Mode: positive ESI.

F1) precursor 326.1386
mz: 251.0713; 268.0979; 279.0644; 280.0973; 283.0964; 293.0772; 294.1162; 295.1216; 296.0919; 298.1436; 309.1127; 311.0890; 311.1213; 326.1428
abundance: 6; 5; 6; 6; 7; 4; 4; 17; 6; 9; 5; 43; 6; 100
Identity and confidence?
Neutral losses: NH3 to 309.1127, CO to 298.1436, C2H6O to 280.0973. RT 3.1 min.

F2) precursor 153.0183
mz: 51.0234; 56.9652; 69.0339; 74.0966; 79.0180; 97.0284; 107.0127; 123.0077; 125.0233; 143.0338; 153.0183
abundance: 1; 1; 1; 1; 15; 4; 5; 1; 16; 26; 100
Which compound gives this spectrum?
Ion formula C7H5O4+; adduct and structure open. Class: Benzene and substituted derivatives. (p = 1.00). RT 3.6 min.
Peak assignments: 51.0234 C4H3+; 79.0180 C5H3O+ (C2H2O3 lost); 97.0284 C5H5O2+ (C2O2 lost); 125.0233 C6H5O3+ (CO lost); 153.0183 precursor

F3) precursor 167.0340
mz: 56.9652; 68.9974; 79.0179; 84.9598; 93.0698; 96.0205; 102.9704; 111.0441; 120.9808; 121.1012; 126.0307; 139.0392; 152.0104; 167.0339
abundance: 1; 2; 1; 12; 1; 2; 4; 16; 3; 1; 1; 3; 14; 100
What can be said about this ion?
Ion formula probably C8H7O4+. (p = 0.88). RT 4.2 min.
Peak assignments: 68.9974 C3HO2+ (C5H6O2 lost); 79.0179 C5H3O+ (C3H4O3 lost); 96.0205 C5H4O2+•; 111.0441 C6H7O2+ (C2O2 lost); 139.0392 C7H7O3+ (CO lost); 152.0104 C7H4O4+•; 167.0339 precursor

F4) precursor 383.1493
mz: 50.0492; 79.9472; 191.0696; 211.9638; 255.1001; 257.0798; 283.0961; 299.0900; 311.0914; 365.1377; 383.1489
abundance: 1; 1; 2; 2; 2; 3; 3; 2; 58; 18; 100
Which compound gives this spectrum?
Ion formula probably C22H23O6+. (p = 0.63). RT 4.7 min.
Peak assignments: 257.0798 C15H13O4+; 283.0961 C17H15O4+; 311.0914 C18H15O5+ (C4H8O lost); 365.1377 C22H21O5+ (H2O lost); 383.1489 precursor

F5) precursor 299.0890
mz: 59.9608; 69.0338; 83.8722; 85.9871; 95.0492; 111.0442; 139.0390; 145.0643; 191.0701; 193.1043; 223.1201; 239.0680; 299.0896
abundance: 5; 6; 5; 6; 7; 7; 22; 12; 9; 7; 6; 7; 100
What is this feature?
Ion formula probably C15H16NaO5+. (p = 0.76). RT 5.2 min.
Peak assignments: 69.0338 C4H5O+; 95.0492 C6H7O+; 111.0442 C6H7O2+; 139.0390 C7H7O3+; 145.0643 C10H9O+; 191.0701 C11H11O3+; 239.0680 C13H12NaO3+ (C2H4O2 lost); 299.0896 precursor

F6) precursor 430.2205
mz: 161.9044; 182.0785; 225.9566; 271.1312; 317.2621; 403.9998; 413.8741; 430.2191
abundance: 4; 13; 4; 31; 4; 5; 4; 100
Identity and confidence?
Ion formula probably C22H33NNaO6+. (p = 0.85). RT 5.4 min.
Peak assignments: 182.0785 C7H13NNaO3+; 271.1312 C15H20NaO3+; 430.2191 precursor

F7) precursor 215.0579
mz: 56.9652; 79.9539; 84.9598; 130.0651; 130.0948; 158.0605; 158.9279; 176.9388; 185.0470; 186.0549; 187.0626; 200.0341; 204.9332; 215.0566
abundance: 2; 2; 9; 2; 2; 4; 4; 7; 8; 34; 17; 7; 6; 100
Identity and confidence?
Reads as metal adduct ion. (p = 0.61). RT 6.1 min.

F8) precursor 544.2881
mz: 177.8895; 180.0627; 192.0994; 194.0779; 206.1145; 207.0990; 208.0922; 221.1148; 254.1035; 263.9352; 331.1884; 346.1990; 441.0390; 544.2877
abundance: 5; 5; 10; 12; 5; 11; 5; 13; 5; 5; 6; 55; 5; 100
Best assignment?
Likely formula C28H43NO8 ([M+Na]+, ion C28H43NNaO8+). (p = 0.89). RT 6.3 min.
Peak assignments: 180.0627 C7H11NNaO3+; 192.0994 C9H15NNaO2+; 194.0779 C8H13NNaO3+; 206.1145 C10H17NNaO2+; 207.0990 C10H16NaO3+; 221.1148 C11H18NaO3+; 331.1884 C18H28NaO4+; 346.1990 C18H29NNaO4+; 544.2877 precursor

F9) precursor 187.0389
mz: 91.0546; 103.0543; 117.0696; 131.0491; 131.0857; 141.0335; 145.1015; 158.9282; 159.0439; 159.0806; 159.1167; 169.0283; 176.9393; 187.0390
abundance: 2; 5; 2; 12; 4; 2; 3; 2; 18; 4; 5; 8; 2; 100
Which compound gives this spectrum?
Likely formula C11H6O3 ([M+H]+, ion C11H7O3+). (p = 0.82). RT 6.5 min.
Peak assignments: 103.0543 C8H7+ (C3O3 lost); 131.0491 C9H7O+ (C2O2 lost); 159.0439 C10H7O2+ (CO lost); 187.0390 precursor

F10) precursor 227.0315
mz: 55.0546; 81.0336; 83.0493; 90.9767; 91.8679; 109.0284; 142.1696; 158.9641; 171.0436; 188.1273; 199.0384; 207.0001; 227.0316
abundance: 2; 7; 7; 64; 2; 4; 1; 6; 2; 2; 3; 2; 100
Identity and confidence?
Ion formula C11H8NaO4+; adduct and structure open. This ion alone may not settle the call. RT 6.6 min.

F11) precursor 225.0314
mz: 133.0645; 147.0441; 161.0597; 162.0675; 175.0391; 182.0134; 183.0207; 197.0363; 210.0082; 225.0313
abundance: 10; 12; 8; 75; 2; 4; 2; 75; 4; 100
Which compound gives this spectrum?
Likely formula C11H9ClO3 ([M+H]+, ion C11H10ClO3+). (p = 0.73). RT 6.9 min.
Peak assignments: 133.0645 C9H9O+ (C2HClO2 lost); 147.0441 C9H7O2+ (C2H3ClO lost); 161.0597 C10H9O2+ (CHClO lost); 162.0675 C10H10O2+•; 197.0363 C10H10ClO2+ (CO lost); 225.0313 precursor

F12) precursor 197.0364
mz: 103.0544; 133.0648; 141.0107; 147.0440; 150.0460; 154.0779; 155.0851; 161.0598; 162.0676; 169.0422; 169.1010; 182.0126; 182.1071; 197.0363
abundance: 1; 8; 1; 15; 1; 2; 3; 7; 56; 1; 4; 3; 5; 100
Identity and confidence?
Ion formula probably C10H10ClO2+. (p = 0.84). RT 6.9 min.
Structure candidates for C10H9ClO2 [M+H]+, most likely first: 7-chloro-5-methoxy-2-methyl-1-benzofuran, COc1cc(Cl)c2oc(C)cc2c1 (0.11); 6-chloro-5-methoxy-2-methyl-1-benzofuran, COc1cc2cc(C)oc2cc1Cl (0.07); 5-chloro-6-methoxy-2-methyl-1-benzofuran, COc1cc2oc(C)cc2cc1Cl (0.04); 6-chloro-5-methoxy-3-methyl-1-benzofuran, COc1cc2c(C)coc2cc1Cl (0.03); none of these (0.75)
Peak assignments: 133.0648 C9H9O+ (CHClO lost); 147.0440 C9H7O2+ (CH3Cl lost); 161.0598 C10H9O2+ (HCl lost); 162.0676 C10H10O2+•; 197.0363 precursor

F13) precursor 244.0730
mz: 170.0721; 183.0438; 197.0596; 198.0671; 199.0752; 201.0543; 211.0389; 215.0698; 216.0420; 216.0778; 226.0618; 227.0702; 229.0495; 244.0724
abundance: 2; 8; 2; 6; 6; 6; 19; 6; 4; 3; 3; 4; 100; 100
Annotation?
Ranked ion formulas (unconfirmed): C10H15NO4P+ 0.66. The first would be C10H14NO4P as [M+H]+. RT 7.2 min.

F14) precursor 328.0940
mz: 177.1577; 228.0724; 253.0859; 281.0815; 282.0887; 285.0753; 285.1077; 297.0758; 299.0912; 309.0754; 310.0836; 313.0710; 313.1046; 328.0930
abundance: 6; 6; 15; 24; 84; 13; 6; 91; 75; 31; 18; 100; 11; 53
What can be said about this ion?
Reads as metal adduct ion. (p = 0.58). RT 7.6 min.

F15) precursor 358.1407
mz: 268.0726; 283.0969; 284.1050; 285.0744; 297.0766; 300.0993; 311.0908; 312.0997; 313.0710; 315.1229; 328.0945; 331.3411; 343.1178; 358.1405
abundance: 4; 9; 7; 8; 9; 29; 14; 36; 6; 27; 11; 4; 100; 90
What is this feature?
Neutral losses: C2H6O to 312.0997. Ranked ion formulas (unconfirmed): C16H25NO6P+ 0.12. RT 7.7 min.

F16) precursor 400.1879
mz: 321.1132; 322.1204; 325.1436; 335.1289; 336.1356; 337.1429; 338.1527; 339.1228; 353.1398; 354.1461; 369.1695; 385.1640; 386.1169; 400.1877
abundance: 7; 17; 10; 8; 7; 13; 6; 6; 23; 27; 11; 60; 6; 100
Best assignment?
Neutral losses: C2H6O to 354.1461. RT 7.8 min.

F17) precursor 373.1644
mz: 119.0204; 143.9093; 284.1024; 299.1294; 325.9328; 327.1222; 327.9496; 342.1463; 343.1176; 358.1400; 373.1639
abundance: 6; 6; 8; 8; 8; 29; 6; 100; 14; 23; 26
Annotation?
Ion formula probably C21H25O6+. May be an in-source fragment. (p = 0.85). RT 7.8 min.
Peak assignments: 327.1222 C19H19O5+ (C2H6O lost); 342.1463 C20H22O5+•; 343.1176 C19H19O6+ (C2H6 lost); 358.1400 C20H22O6+•; 373.1639 precursor

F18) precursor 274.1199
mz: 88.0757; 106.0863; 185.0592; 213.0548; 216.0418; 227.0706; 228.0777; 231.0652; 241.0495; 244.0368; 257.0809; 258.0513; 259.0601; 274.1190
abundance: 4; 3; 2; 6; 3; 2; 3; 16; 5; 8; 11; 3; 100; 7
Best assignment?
Ion formula C17H17NNaO+; adduct and structure open. This ion alone may not settle the call. RT 8.0 min.

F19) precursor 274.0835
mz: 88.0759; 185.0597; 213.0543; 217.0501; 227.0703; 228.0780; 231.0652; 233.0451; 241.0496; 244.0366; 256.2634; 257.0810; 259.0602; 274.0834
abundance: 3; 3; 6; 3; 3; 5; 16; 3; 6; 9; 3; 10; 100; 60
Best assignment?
Ranked ion formulas (unconfirmed): C11H17NO5P+ 0.19. RT 8.0 min.

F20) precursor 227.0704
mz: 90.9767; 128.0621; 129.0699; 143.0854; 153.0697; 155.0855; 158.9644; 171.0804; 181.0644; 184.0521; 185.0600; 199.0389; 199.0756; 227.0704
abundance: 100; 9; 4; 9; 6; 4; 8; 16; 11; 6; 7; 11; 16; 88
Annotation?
Ion formula C14H11O3+; adduct and structure open. RT 8.1 min.

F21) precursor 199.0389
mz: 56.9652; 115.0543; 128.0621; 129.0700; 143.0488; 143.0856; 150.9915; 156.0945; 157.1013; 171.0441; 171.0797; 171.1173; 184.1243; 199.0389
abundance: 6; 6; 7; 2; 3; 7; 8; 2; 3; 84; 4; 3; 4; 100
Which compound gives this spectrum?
Ion formula probably C12H7O3+. (p = 0.60). RT 8.5 min.
Structure candidates for C12H6O3 [M+H]+, most likely first: Naphtho[1,2-b]furan-4,5-dione, O=C1C(=O)c2ccoc2-c2ccccc21 (0.07); dibenzofuran-1,2-dione, O=C1C=Cc2oc3ccccc3c2C1=O (0.06); benzo[e][1]benzofuran-4,5-dione, O=C1C(=O)c2occc2-c2ccccc21 (0.05); 1,8-Naphthalic anhydride, O=C1OC(=O)c2cccc3cccc1c23 (0.04); benzo[f][1]benzofuran-2,3-dione, O=C1Oc2cc3ccccc3cc2C1=O (0.03); none of these (0.75)
Peak assignments: 115.0543 C9H7+ (C3O3 lost); 171.0441 C11H7O2+ (CO lost); 199.0389 precursor

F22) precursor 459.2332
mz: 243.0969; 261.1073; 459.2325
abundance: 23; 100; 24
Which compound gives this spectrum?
Ranked ion formulas (unconfirmed): C21H35N2O9+ 0.14. RT 8.6 min.

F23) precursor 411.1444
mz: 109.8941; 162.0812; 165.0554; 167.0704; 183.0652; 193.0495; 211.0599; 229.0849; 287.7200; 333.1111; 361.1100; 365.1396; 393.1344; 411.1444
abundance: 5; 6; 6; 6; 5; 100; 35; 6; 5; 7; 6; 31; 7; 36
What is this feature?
Tentatively Tephrosin, COc1cc2c(cc1OC)C1(O)C(=O)c3ccc4c(c3OC1CO2)C=CC(C)(C)O4 (C23H22O7, [M+H]+). (p = 0.54). RT 8.7 min.
Structure candidates for C23H22O7 [M+H]+, most likely first: Tephrosin, COc1cc2c(cc1OC)C1(O)C(=O)c3ccc4c(c3OC1CO2)C=CC(C)(C)O4 (0.54); [IIN-based: Match], C=C(C)C1Cc2c(ccc3c2OC2COc4cc(OC)c(OC)cc4C2(O)C3=O)O1 (0.19); COc1cc2c(cc1OC)C1(O)C(=O)c3ccc4c(c3OC1CO2)C(C)(C)C=CO4 (0.10); Sarcolobine, COc1cc2c(cc1OC)C1(O)C(=O)c3ccc4c(c3OC1CO2)C1C(O4)C1(C)C (0.09); none of these (0.08)
Peak assignments: 165.0554 C9H9O3+; 167.0704 C9H11O3+; 183.0652 C9H11O4+; 193.0495 C10H9O4+; 211.0599 C10H11O5+; 229.0849 C14H13O3+; 333.1111 C21H17O4+ (C2H6O3 lost); 393.1344 C23H21O6+ (H2O lost); 411.1444 precursor

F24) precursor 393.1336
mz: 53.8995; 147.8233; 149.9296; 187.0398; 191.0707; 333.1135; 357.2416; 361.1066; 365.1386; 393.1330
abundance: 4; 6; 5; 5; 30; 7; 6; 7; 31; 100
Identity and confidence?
Tentatively Sarcolobine, COc1cc2c(cc1OC)C1(O)C(=O)c3ccc4c(c3OC1CO2)C1C(O4)C1(C)C or a related isomer (C23H22O7, [M+H-H2O]+). (p = 0.59). RT 8.8 min.
Peak assignments: 187.0398 C11H7O3+; 191.0707 C11H11O3+; 361.1066 C22H17O5+ (CH4O lost); 365.1386 C22H21O5+ (CO lost); 393.1330 precursor

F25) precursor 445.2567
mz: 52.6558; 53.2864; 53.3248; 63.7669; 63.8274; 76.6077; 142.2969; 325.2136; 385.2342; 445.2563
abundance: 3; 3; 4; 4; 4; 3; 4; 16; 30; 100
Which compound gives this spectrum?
Likely formula C24H38O6 ([M+Na]+, ion C24H38NaO6+). (p = 0.99). RT 8.9 min.
Peak assignments: 325.2136 C20H30NaO2+; 385.2342 C22H34NaO4+ (C2H4O2 lost); 445.2563 precursor

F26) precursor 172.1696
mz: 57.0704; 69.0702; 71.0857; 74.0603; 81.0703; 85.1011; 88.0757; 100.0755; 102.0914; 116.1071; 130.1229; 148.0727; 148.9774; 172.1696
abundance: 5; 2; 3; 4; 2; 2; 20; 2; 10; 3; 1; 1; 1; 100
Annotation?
[M+H]+ of C10H21NO, probably Decanamide, CCCCCCCCCC(N)=O. Class: Fatty Acyls. (p = 0.74). RT 9.8 min.
Structure candidates for C10H21NO [M+H]+, most likely first: Decanamide, CCCCCCCCCC(N)=O (0.74); none of these (0.26)
Peak assignments: 57.0704 C4H9+ (piece *CCCC); 69.0702 C5H9+; 71.0857 C5H11+ (piece *CCCCC); 74.0603 C3H8NO+ (C7H14 lost); 81.0703 C6H9+ (C4H13NO lost); 85.1011 C6H13+ (piece *CCCCCC); 88.0757 C4H10NO+ (piece *CCCC(N)=O); 100.0755 C5H10NO+ (piece *CCCCC(N)=O); 102.0914 C5H12NO+ (piece *CCCCC(N)=O); 116.1071 C6H14NO+ (piece *CCCCCC(N)=O); 130.1229 C7H16NO+ (C3H6 lost); 172.1696 precursor

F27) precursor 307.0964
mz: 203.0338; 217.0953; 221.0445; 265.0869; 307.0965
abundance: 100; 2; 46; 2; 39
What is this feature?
Ion formula probably C19H15O4+. (p = 0.73). RT 10.5 min.
Structure candidates for C19H14O4 [M+H]+, most likely first: 7-methoxy-8-[(E)-3-phenylprop-2-enoyl]chromen-2-one, COc1ccc2ccc(=O)oc2c1C(=O)C=Cc1ccccc1 (0.06); Cc1cc(=O)oc2c(C(=O)C=Cc3ccccc3)c(O)ccc12 (0.05); none of these (0.89)
Peak assignments: 203.0338 C11H7O4+; 307.0965 precursor

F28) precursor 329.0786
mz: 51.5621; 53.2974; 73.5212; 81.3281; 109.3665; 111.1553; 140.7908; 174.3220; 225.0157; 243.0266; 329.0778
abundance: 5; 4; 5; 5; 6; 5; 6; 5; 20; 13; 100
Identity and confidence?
Ion formula probably C19H14NaO4+. This ion alone may not settle the call. RT 10.5 min.

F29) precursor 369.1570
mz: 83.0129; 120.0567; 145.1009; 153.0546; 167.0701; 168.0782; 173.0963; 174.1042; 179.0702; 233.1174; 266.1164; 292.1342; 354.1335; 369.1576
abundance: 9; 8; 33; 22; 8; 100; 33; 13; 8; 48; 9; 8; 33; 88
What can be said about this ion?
By mass alone: 153.0546 C8H9O3+, 145.1009 C11H13+, 83.0129 C4H3O2+. RT 10.5 min.

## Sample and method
Instrument: Q Exactive
Study design: Benchmarking dataset of NIH natural product library plates pooled and run on a Q Exactive. Runs vary in in-source fragmentation energy and MS2 collision energy. No biological groups are compared.
This injection: run type: standard; material: NIH natural products library pooled plates 8, 10, 18, 20, 28; method: ddMS2 collision energy 30 eV with in-source fragmentation
Dataset: IIN - Benchmarking dataset - NIH Natural Products - Dilutions and in-source fragmentation experiments
